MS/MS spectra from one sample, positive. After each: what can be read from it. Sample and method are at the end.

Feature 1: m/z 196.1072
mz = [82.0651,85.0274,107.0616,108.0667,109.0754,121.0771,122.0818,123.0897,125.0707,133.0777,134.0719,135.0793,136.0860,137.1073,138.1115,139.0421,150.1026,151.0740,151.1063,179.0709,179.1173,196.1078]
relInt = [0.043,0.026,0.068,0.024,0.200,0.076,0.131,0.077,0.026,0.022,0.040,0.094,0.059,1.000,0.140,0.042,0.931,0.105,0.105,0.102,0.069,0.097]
ion = ["C5H8N+","","","","C6H9N2+","","","","","","C7H8N3+","","C7H10N3+","C8H13N2+","","","C8H12N3+","C7H9N3O+•","","","","C9H14N3O2+ (precursor)"]
-> Best ion formula, uncertain: C9H14N3O2+. tR 43 s.

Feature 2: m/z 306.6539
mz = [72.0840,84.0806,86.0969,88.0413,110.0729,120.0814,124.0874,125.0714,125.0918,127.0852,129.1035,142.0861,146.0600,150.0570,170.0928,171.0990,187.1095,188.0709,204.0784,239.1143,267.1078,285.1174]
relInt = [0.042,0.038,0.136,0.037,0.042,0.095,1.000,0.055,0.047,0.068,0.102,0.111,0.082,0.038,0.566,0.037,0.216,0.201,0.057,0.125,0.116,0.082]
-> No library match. No confident formula. Small ions: 86.0969 C5H12N+. tR 56 s.

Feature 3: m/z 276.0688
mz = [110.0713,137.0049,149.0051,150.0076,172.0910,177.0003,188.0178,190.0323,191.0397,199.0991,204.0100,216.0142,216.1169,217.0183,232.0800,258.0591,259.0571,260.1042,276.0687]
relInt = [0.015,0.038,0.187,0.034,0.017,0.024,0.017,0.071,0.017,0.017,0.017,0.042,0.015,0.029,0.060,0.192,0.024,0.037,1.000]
ion = ["","C7H5OS+","C8H5OS+","","","C9H5O2S+","","C10H8NOS+","","","","","","C11H7NO2S+•","C13H14NOS+","C14H12NO2S+","","","C14H14NO3S+ (precursor)"]
-> Ion C14H14NO3S+, likely [M+H]+ of C14H13NO3S; structure open. tR 68 s.

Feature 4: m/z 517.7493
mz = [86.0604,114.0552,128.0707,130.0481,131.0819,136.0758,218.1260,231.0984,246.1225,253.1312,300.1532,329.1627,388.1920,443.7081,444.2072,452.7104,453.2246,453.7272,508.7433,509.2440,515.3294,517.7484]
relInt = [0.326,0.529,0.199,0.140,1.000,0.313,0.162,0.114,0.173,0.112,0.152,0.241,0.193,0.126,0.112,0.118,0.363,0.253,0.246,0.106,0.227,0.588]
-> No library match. No confident formula. Small ions: 114.0552 C5H8NO2+, 86.0604 C4H8NO+. tR 27 s.

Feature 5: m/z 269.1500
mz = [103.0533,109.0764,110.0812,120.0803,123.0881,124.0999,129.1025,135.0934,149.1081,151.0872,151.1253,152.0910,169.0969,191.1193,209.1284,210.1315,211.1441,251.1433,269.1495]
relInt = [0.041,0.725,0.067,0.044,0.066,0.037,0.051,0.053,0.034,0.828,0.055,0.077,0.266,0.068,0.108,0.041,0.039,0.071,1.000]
ion = ["","C6H9N2+","","C8H10N+","","","C6H13N2O+","","C9H13N2+","C8H11N2O+","","","C8H13N2O2+","","C11H17N2O2+","","C11H19N2O2+","","C13H21N2O4+ (precursor)"]
-> Ion C13H21N2O4+, likely [M+H]+ of C13H20N2O4; structure open. This scan alone may not settle the call. tR 47 s.

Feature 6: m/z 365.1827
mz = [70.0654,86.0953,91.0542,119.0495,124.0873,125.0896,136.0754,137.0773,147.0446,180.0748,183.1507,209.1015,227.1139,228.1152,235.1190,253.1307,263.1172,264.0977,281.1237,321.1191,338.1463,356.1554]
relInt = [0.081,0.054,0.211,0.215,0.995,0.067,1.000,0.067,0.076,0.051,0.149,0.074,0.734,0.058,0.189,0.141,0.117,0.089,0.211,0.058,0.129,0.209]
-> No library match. No confident formula. Small ions: 91.0542 C7H7+, 70.0654 C4H8N+. Possible markers: 91.0542 (benzyl or tropylium). tR 134 s.

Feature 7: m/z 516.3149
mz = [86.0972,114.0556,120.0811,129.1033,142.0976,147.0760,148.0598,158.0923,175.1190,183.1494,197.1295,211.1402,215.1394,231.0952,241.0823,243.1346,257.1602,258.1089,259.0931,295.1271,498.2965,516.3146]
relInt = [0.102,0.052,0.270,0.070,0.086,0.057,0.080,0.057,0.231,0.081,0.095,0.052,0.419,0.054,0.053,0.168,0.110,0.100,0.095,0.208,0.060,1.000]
ion = ["C5H12N+","C5H8NO2+","C8H10N+","C6H13N2O+","C6H12N3O+","C5H11N2O3+","C5H10NO4+","C6H12N3O2+","C6H15N4O2+","C10H19N2O+","C10H17N2O2+","C6H19N4O4+","C10H19N2O3+","C7H13N5O4+•","","","C11H21N4O3+","","","C12H17N5O4+•","","C22H42N7O7+ (precursor)"]
-> Ion C22H42N7O7+, likely [M+H]+ of C22H41N7O7; structure open. This scan alone may not settle the call. tR 34 s.

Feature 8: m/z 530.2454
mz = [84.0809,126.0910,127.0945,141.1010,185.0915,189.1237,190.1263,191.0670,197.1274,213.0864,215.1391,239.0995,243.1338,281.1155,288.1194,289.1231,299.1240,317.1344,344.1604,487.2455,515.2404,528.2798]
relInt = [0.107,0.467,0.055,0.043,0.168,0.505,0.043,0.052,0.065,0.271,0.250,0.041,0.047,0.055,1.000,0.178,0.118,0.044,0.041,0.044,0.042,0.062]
ion = ["C5H10N+","C7H12NO+","","","C8H13N2O3+","C8H17N2O3+","","C6H11N2O5+","","C9H13N2O4+","C10H19N2O3+","C6H15N4O6+","C11H19N2O4+","","C11H18N3O6+","","C13H19N2O6+","C13H21N2O7+","","","",""]
-> Ion C22H36N5O10+, likely [M+H]+ of C22H35N5O10; structure open. This scan alone may not settle the call. tR 92 s.
Possible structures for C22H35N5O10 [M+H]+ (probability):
- CCC(C)C(NC(=O)C(N)CCC(=O)O)C(=O)N1CCCC1C(=O)NC(CC(=O)O)C(=O)NCC(=O)O (in silico): 0.06
- CC(C)CC(NC(=O)C(N)CCC(=O)O)C(=O)N1CCCC1C(=O)NC(CC(=O)O)C(=O)NCC(=O)O (in silico): 0.04
- other: 0.90

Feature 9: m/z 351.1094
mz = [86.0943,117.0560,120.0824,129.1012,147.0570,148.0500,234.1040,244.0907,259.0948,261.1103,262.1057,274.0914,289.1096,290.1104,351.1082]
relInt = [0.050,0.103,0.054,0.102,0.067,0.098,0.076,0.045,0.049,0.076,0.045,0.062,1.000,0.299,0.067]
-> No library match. Tentative formulas, best first: C18H18ClF2N2O+ (75% of fragment height). tR 141 s.

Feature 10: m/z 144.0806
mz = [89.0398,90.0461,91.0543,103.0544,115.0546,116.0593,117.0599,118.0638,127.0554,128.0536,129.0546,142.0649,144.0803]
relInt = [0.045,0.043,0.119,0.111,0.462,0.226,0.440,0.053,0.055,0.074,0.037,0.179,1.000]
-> Composition C10H10N+; not identified further. tR 71 s.

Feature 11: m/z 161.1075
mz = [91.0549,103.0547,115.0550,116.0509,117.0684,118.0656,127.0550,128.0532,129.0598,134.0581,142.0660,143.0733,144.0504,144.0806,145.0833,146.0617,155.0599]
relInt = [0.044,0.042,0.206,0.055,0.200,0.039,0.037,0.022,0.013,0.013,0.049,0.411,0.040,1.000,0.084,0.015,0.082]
ion = ["C7H7+","C8H7+","C9H7+","","","","","","","","","C10H9N+•","","C10H10N+","","",""]
-> [M+H]+ of C10H12N2, probably Tryptamine, NCCc1c[nH]c2ccccc12. Class: Indoles and derivatives. tR 74 s.
Possible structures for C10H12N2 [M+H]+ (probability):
- Tryptamine, NCCc1c[nH]c2ccccc12: 0.83
- other: 0.17

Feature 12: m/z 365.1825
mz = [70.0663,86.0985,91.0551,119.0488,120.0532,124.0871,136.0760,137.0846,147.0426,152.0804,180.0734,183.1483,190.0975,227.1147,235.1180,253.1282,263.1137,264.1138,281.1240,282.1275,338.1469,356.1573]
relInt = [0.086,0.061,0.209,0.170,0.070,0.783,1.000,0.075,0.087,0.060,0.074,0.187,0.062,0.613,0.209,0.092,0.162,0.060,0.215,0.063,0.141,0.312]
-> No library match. Tentative formulas, best first: C17H25N4O5+ (77% of fragment height). Small ions: 136.0760 C8H10NO+, 91.0551 C7H7+. Possible markers: 136.0760 (tyrosine immonium), 91.0551 (benzyl or tropylium). tR 133 s.

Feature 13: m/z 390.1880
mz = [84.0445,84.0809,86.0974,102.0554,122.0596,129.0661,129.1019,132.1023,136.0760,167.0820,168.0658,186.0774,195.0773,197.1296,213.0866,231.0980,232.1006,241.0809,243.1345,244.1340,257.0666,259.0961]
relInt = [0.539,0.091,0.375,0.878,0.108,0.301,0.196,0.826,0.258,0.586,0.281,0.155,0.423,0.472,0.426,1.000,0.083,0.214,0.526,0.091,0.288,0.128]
ion = ["C4H6NO+","C5H10N+","C5H12N+","C4H8NO2+","C7H8NO+","C5H9N2O2+","C6H13N2O+","C6H14NO2+","C8H10NO+","C8H11N2O2+","C8H10NO3+","","C9H11N2O3+","C10H17N2O2+","C9H13N2O4+","C9H15N2O5+","","C10H13N2O5+","C11H19N2O4+","C15H18NO2+","C11H13O7+","C15H15O4+"]
-> Tentatively Glu-Glu-Ile, CCC(C)C(NC(=O)C(CCC(=O)O)NC(=O)C(N)CCC(=O)O)C(=O)O or a related isomer (C16H27N3O8, [M+H]+). tR 67 s.
Possible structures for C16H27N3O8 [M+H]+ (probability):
- Glu-Glu-Leu, CC(C)CC(NC(=O)C(CCC(=O)O)NC(=O)C(N)CCC(=O)O)C(=O)O: 0.30
- Glu-Glu-Ile, CCC(C)C(NC(=O)C(CCC(=O)O)NC(=O)C(N)CCC(=O)O)C(=O)O: 0.08
- other: 0.62

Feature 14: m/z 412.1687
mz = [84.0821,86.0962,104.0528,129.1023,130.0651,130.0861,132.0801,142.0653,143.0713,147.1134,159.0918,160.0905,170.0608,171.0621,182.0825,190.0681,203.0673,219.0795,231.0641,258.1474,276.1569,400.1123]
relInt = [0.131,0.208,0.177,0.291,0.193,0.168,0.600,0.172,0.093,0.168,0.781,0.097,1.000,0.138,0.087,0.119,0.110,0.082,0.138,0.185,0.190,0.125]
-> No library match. No confident formula. Small ions: 159.0918 C10H11N2+, 142.0653 C10H8N+, 132.0801 C9H10N+, 130.0651 C9H8N+, 86.0962 C5H12N+. Possible markers: 159.0918 (tryptophan immonium), 130.0651 (indole methylene), 86.0962 (leucine or isoleucine immonium). tR 163 s.

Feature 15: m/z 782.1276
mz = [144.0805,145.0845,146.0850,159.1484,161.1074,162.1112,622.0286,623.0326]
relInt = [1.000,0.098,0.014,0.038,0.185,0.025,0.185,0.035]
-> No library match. No confident formula. Small ions: 161.1074 C10H13N2+, 144.0805 C10H10N+. tR 74 s.

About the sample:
Source given for the study: food metagenome
Mass spectrometer: maXis
This injection: method: C18 reversed-phase UHPLC, maXis Impact, positive mode; extract: ethanol; material: turkey
Title: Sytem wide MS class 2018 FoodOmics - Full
